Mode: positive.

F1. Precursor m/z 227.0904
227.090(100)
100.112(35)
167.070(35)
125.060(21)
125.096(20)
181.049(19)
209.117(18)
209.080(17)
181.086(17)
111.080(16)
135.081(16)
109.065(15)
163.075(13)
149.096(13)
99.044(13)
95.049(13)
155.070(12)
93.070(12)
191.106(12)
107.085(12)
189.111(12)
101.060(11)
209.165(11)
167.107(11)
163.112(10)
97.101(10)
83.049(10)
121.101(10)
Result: Tentative composition C11H15O5+. A better scan would help confirm this. RT 1.5 min.
Fragment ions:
- 83.049: C5H7O+ (C6H8O4 lost)
- 93.070: C7H9+ (C4H6O5 lost)
- 95.049: C6H7O+ (C5H8O4 lost)
- 97.101: C7H13+ (C4H2O5 lost)
- 99.044: C5H7O2+ (C6H8O3 lost)
- 101.060: C5H9O2+ (C6H6O3 lost)
- 107.085: C8H11+ (C3H4O5 lost)
- 109.065: C7H9O+ (C4H6O4 lost)
- 111.080: C7H11O+ (C4H4O4 lost)
- 121.101: C9H13+ (C2H2O5 lost)
- 125.060: C7H9O2+ (C4H6O3 lost)
- 149.096: C10H13O+ (CH2O4 lost)
- 155.070: C8H11O3+ (C3H4O2 lost)
- 163.075: C10H11O2+ (CH2O2 + H2O lost)
- 167.070: C9H11O3+ (C2H4O2 lost)
- 181.049: C9H9O4+ (C2H6O lost)
- 181.086: C10H13O3+ (CH2O2 lost)
- 209.080: C11H13O4+ (H2O lost)
- 227.090: precursor

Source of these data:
Study organism: Homo sapiens
Mass spectrometer: Q Exactive
Preparation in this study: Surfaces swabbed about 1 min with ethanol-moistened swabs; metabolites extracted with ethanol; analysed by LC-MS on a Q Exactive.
Extract: ethanol
Setting: house
Material: surface swab
Study: Homechem LCMS data
